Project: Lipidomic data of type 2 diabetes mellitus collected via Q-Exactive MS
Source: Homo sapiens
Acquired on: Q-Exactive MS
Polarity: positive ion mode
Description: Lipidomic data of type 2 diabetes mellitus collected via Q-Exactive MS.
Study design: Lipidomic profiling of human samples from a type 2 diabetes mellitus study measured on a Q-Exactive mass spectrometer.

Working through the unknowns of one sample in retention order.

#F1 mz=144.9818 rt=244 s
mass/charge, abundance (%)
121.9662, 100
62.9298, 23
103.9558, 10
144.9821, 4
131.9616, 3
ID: Likely inorganic or metal-containing ion.

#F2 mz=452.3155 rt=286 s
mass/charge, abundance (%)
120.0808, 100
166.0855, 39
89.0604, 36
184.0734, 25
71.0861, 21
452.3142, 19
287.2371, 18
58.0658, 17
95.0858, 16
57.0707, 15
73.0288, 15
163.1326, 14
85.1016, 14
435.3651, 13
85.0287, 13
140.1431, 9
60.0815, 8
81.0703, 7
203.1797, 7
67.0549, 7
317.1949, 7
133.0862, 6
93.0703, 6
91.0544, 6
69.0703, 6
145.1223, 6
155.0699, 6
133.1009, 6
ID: A weak lead: FA 20:4 amide of phenylalanine, C29H41NO3, [M+H]+.
Annotated peaks: 57.0707: C4H9+ | 58.0658: C3H8N+ | 60.0815: C3H10N+ | 67.0549: C5H7+ | 69.0703: C5H9+ | 71.0861: C5H11+ | 73.0288: C3H5O2+ | 81.0703: C6H9+ | 85.0287: C4H5O2+ | 85.1016: C6H13+ | 91.0544: C7H7+ | 93.0703: C7H9+ | 95.0858: C7H11+ | 120.0808: C8H10N+ | 133.1009: C10H13+ | 140.1431: C9H18N+ | 145.1223: C8H17O2+ | 155.0699: C8H11O3+ | 163.1326: C8H19O3+ | 203.1797: C15H23+ | 287.2371: C20H31O+ | 452.3142: precursor

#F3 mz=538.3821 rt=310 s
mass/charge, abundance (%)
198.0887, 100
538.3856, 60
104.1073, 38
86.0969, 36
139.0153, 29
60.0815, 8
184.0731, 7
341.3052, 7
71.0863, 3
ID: Fragments with one fitting formula: 104.1073 C5H14NO+, 86.0969 C5H12N+. Often a marker: 104.1073 (choline); isomers are possible.

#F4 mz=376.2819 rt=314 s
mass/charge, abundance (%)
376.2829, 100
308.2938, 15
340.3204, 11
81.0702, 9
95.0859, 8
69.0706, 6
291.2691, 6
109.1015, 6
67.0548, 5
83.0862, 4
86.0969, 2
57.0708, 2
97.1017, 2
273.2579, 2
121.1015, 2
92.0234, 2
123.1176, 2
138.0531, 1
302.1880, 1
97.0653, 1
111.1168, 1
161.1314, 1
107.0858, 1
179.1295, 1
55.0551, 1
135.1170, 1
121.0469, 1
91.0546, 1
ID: Tentative composition C21H39NNaO3+. Another ion of the same compound would help confirm this.
Annotated peaks: 55.0551: C4H7+ | 57.0708: C4H9+ | 67.0548: C5H7+ | 69.0706: C5H9+ | 81.0702: C6H9+ | 83.0862: C6H11+ | 86.0969: C5H12N+ | 91.0546: C7H7+ | 95.0859: C7H11+ | 97.0653: C6H9O+ | 97.1017: C7H13+ | 107.0858: C8H11+ | 109.1015: C8H13+ | 111.1168: C8H15+ | 121.1015: C9H13+ | 123.1176: C9H15+ | 135.1170: C10H15+ | 138.0531: C5H9NNaO2+ | 273.2579: C20H33+ | 291.2691: C20H35O+ loss of CH4NNaO2 | 376.2829: precursor

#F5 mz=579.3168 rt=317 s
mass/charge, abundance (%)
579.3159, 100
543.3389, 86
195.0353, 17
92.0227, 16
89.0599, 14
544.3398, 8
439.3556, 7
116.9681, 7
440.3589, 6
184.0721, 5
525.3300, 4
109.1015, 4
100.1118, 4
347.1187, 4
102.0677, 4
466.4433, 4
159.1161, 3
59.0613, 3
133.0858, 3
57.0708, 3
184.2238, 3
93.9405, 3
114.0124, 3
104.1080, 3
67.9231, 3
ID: Fragments with one fitting formula: 109.1015 C8H13+, 89.0599 C4H9O2+. Often a marker: 89.0599 (polyethylene glycol unit); isomers are possible.

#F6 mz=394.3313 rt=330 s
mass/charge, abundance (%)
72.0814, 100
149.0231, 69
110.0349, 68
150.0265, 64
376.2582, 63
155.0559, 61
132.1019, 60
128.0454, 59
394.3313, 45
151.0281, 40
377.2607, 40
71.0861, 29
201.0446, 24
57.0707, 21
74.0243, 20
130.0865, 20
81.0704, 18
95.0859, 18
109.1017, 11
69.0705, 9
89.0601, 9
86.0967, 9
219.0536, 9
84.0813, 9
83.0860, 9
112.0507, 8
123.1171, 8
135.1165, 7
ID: Fragments with one fitting formula: 132.1019 C6H14NO2+, 130.0865 C6H12NO2+, 123.1171 C9H15+, 112.0507 C4H6N3O+, 110.0349 C4H4N3O+, 109.1017 C8H13+, 95.0859 C7H11+, 89.0601 C4H9O2+, 86.0967 C5H12N+, 84.0813 C5H10N+, 83.0860 C6H11+, 81.0704 C6H9+, 74.0243 C2H4NO2+, 72.0814 C4H10N+, 71.0861 C5H11+, 69.0705 C5H9+.

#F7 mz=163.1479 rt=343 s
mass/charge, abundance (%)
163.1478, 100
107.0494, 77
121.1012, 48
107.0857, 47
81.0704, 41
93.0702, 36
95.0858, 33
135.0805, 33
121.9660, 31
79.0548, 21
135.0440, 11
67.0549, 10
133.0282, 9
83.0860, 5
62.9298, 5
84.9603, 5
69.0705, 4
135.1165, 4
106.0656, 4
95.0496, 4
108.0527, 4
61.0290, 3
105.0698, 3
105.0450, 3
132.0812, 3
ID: The ion is C12H19+.
Annotated peaks: 67.0549: C5H7+ loss of C7H12 | 69.0705: C5H9+ loss of C7H10 | 79.0548: C6H7+ loss of C6H12 | 81.0704: C6H9+ loss of C6H10 | 83.0860: C6H11+ loss of C6H8 | 93.0702: C7H9+ loss of C5H10 | 95.0858: C7H11+ loss of C5H8 | 107.0857: C8H11+ loss of C4H8 | 121.1012: C9H13+ loss of C3H6 | 135.1165: C10H15+ loss of C2H4 | 163.1478: precursor

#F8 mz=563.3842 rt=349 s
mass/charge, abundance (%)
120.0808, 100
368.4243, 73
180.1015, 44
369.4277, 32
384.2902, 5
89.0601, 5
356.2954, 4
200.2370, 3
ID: Tentative composition C35H51N2O4+.
Annotated peaks: 120.0808: C8H10N+ | 180.1015: C10H14NO2+ | 356.2954: C24H38NO+ | 384.2902: C25H38NO2+

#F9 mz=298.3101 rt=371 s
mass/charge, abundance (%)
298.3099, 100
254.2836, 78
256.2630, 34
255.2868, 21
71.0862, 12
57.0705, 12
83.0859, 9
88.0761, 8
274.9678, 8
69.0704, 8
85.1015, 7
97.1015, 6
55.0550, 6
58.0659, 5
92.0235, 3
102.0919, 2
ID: The ion is C19H40NO+.

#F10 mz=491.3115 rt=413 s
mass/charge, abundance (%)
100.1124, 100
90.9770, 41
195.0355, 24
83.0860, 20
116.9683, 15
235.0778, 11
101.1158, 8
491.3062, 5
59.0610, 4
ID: Fragments with one fitting formula: 100.1124 C6H14N+, 83.0860 C6H11+.

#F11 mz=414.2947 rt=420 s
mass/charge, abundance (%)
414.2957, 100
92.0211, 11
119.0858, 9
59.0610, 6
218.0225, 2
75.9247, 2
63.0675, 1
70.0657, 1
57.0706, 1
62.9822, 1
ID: Fragments with one fitting formula: 119.0858 C9H11+, 70.0657 C4H8N+, 59.0610 C2H7N2+, 57.0706 C4H9+.

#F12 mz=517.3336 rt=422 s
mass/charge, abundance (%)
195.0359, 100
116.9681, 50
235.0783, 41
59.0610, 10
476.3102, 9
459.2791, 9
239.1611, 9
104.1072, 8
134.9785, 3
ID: Fragments with one fitting formula: 104.1072 C5H14NO+, 59.0610 C2H7N2+.

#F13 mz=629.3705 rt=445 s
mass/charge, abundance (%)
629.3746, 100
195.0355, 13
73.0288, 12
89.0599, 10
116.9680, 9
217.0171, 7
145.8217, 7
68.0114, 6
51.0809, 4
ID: Tentative composition C37H54KN2O4+. Another ion of the same compound would help confirm this.

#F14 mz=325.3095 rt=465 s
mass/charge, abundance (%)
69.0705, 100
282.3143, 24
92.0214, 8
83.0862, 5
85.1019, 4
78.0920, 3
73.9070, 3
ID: Tentative composition C21H41O2+.
Annotated peaks: 69.0705: C5H9+ | 83.0862: C6H11+ | 85.1019: C6H13+

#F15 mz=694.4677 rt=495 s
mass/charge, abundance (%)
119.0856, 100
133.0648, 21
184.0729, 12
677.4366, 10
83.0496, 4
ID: Tentative formulas, best first: C42H64NO7+ (71% of fragment height). Top candidate: [M+H]+ of C42H63NO7. If C42H64NO7+: main product ions: 133.0648 C9H9O+, 119.0856 C9H11+.

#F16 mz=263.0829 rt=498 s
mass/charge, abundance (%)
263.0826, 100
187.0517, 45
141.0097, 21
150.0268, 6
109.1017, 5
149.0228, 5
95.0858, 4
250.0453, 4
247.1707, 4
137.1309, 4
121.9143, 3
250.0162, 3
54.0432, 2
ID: Tentative formulas, best first: C14H16O3P+ (50% of fragment height). If C14H16O3P+: fragment formulas: 187.0517 C8H12O3P+, 109.1017 C8H13+, 95.0858 C7H11+.

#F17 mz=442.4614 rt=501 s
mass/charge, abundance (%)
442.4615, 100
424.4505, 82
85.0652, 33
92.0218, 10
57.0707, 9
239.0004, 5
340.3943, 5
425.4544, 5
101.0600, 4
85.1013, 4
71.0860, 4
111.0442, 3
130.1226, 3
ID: The ion is C28H60NO2+.

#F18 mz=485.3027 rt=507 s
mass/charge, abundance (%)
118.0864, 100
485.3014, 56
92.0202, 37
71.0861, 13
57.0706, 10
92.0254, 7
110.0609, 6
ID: Fragments with one fitting formula: 118.0864 C5H12NO2+, 110.0609 C6H8NO+, 71.0861 C5H11+.

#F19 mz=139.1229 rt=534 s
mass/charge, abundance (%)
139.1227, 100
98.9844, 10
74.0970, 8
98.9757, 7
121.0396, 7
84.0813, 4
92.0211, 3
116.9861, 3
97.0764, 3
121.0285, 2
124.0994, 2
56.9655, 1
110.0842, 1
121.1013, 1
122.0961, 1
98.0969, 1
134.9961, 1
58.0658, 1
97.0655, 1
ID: Tentative composition C8H15N2+. This spectrum alone may not be enough to confirm it.
